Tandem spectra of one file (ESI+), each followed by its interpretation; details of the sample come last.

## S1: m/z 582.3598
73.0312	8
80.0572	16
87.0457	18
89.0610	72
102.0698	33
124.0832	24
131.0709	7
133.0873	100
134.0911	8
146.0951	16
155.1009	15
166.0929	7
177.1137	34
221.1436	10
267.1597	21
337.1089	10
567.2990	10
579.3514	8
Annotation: Tentative composition C38H48NO4+. This ion alone may not settle the call. Estimated probability 0.66. RT 245 s.
Peak formulas, by exact mass: 267.1597 = C15H23O4+ | 131.0709 = C6H11O3+ | 87.0457 = C4H7O2+

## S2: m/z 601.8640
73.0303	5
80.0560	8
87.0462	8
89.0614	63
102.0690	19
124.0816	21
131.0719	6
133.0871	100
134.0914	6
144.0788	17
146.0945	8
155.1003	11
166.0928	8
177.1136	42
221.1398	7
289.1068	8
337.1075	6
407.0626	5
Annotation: Small ions: 89.0614 C4H9O2+, 87.0462 C4H7O2+, 73.0303 C3H5O2+. RT 246 s.

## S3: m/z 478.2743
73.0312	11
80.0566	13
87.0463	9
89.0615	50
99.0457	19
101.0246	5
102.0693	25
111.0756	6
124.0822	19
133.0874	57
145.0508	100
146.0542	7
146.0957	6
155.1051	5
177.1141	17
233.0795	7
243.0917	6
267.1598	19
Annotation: Small ions: 89.0615 C4H9O2+, 87.0463 C4H7O2+. RT 241 s.

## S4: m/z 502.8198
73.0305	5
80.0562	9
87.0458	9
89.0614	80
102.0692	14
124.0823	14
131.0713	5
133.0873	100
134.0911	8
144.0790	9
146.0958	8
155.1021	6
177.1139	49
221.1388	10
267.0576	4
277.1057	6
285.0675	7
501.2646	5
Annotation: Small ions: 89.0614 C4H9O2+, 87.0458 C4H7O2+. RT 235 s.

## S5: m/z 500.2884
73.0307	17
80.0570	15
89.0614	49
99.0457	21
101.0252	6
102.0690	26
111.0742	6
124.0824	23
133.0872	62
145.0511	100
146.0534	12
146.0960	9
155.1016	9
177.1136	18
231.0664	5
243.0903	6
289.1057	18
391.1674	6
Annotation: Small ions: 89.0614 C4H9O2+, 73.0307 C3H5O2+. RT 244 s.

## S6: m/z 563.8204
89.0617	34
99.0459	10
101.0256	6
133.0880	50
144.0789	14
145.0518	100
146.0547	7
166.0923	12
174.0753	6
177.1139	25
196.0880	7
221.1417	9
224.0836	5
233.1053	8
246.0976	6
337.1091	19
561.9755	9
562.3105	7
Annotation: Small ions: 89.0617 C4H9O2+. RT 248 s.

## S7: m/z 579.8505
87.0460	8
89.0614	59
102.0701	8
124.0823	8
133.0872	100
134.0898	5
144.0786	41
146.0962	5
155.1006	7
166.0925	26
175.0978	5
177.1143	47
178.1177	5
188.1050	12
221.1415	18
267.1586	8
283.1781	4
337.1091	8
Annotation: Small ions: 89.0614 C4H9O2+, 87.0460 C4H7O2+. RT 242 s.

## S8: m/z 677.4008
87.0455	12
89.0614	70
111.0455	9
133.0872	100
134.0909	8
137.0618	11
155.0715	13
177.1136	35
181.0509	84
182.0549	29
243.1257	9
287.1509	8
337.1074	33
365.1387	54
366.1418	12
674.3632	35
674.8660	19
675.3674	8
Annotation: Small ions: 89.0614 C4H9O2+, 87.0455 C4H7O2+. RT 237 s.

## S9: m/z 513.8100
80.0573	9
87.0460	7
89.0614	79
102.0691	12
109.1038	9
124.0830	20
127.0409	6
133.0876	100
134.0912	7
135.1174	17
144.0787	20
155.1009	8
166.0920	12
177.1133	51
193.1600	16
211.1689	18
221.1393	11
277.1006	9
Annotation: Small ions: 89.0614 C4H9O2+, 87.0460 C4H7O2+. RT 236 s.

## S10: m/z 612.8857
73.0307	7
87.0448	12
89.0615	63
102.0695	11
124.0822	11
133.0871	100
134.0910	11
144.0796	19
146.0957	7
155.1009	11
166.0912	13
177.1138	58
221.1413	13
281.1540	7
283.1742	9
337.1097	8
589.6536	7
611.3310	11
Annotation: Small ions: 89.0615 C4H9O2+, 87.0448 C4H7O2+, 73.0307 C3H5O2+. RT 247 s.

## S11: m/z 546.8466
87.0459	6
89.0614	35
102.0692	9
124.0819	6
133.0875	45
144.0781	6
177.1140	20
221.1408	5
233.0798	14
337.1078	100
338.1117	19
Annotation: Small ions: 89.0614 C4H9O2+, 87.0459 C4H7O2+. RT 240 s.

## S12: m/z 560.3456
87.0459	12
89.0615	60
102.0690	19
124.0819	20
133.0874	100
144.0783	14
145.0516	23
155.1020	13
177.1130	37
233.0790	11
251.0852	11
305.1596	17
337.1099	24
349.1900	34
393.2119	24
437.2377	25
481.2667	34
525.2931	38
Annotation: Small ions: 89.0615 C4H9O2+, 87.0459 C4H7O2+. RT 244 s.

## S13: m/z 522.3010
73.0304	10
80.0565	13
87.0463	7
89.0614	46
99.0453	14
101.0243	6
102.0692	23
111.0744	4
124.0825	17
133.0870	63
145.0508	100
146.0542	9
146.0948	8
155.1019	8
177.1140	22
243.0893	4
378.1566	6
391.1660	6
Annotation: Small ions: 89.0614 C4H9O2+, 87.0463 C4H7O2+, 73.0304 C3H5O2+. RT 245 s.

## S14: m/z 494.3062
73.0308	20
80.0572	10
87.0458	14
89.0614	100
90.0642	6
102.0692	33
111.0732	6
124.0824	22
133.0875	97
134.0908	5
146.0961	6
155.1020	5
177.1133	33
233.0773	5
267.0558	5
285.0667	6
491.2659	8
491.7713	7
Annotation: Small ions: 89.0614 C4H9O2+, 87.0458 C4H7O2+. RT 235 s.

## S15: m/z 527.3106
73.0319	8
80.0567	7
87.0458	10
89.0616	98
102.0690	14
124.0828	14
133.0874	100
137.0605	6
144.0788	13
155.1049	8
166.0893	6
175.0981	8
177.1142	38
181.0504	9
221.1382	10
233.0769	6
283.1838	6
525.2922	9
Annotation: Tentative composition C24H47O12+. This scan alone may not settle the call. Estimated probability 0.75. RT 239 s.
Peak formulas, by exact mass: 221.1382 = C10H21O5+ | 181.0504 = C9H9O4+ | 177.1142 = C8H17O4+ | 175.0981 = C8H15O4+ | 137.0605 = C8H9O2+ | 133.0874 = C6H13O3+ | 89.0616 = C4H9O2+ | 87.0458 = C4H7O2+
Possible structures for C24H46O12 [M+H]+ (probability): C#COCCOCCOCCOCCOCCOCCOCCOCCOCCOCCOCCO 7% | C=C(C)C(=O)OCCOCCOCCOCCOCCOCCOCCOCCOCCOCCO 4% | something else 89%

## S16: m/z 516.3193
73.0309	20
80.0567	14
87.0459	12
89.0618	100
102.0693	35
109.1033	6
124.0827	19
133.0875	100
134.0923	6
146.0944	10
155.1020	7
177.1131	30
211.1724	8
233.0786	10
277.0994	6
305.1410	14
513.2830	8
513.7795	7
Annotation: Tentative composition C26H46NO9+. This scan alone may not settle the call. Estimated probability 0.72. RT 238 s.
Peak formulas, by exact mass: 211.1724 = C13H23O2+ | 177.1131 = C8H17O4+ | 133.0875 = C6H13O3+ | 109.1033 = C8H13+ | 89.0618 = C4H9O2+ | 87.0459 = C4H7O2+

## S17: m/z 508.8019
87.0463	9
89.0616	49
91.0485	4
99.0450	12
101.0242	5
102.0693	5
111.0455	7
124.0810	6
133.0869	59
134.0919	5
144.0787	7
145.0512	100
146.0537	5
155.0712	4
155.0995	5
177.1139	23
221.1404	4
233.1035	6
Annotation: Small ions: 89.0616 C4H9O2+, 87.0463 C4H7O2+. RT 244 s.

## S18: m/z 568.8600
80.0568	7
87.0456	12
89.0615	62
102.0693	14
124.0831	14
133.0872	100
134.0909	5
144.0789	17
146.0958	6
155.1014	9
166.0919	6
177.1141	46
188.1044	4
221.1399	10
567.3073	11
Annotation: Small ions: 89.0615 C4H9O2+, 87.0456 C4H7O2+. RT 242 s.

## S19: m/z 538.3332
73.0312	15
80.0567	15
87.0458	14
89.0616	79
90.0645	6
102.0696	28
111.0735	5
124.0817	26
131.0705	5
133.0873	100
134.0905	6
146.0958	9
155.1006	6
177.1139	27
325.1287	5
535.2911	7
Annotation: Small ions: 89.0616 C4H9O2+, 87.0458 C4H7O2+. RT 240 s.

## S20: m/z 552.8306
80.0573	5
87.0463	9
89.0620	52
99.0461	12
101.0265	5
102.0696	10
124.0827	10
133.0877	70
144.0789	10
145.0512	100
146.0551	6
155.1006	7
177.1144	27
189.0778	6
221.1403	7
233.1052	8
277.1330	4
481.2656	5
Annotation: Small ions: 99.0461 C5H7O2+, 89.0620 C4H9O2+, 87.0463 C4H7O2+. RT 248 s.

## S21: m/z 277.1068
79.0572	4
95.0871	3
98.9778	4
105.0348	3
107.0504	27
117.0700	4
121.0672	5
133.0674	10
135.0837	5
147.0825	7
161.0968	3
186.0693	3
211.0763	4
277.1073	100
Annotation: Tentative composition C15H17O5+. Estimated probability 0.51. RT 235 s.
Peak formulas, by exact mass: 277.1073 = C15H17O5+ (precursor) | 211.0763 = C14H11O2+ | 161.0968 = C11H13O+ | 147.0825 = C10H11O+ | 121.0672 = C8H9O+ | 117.0700 = C9H9+ | 107.0504 = C7H7O+ | 105.0348 = C7H5O+ | 95.0871 = C7H11+

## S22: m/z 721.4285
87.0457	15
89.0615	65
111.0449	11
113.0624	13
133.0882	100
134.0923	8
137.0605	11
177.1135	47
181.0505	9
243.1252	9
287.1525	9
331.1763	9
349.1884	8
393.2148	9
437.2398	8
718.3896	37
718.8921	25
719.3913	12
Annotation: Small ions: 89.0615 C4H9O2+, 87.0457 C4H7O2+. RT 242 s.

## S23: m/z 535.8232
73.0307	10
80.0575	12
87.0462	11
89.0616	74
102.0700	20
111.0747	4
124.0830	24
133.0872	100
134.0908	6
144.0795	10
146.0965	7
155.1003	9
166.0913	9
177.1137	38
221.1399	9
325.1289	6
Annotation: Small ions: 89.0616 C4H9O2+, 87.0462 C4H7O2+. RT 239 s.

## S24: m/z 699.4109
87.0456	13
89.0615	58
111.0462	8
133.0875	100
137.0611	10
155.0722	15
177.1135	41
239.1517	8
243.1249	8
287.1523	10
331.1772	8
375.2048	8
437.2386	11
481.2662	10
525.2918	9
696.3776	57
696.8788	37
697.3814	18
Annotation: Small ions: 111.0462 C6H7O2+, 89.0615 C4H9O2+, 87.0456 C4H7O2+. RT 238 s.

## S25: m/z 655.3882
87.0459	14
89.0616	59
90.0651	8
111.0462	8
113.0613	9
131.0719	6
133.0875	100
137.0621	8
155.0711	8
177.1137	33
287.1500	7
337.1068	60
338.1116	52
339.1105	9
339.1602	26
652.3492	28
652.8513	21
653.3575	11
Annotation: Small ions: 111.0462 C6H7O2+, 89.0616 C4H9O2+, 87.0459 C4H7O2+. Formula candidates: C38H55O9+ (82% of fragment height). RT 236 s.

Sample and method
Species: Homo sapiens
Mass spectrometer: maXis
Preparation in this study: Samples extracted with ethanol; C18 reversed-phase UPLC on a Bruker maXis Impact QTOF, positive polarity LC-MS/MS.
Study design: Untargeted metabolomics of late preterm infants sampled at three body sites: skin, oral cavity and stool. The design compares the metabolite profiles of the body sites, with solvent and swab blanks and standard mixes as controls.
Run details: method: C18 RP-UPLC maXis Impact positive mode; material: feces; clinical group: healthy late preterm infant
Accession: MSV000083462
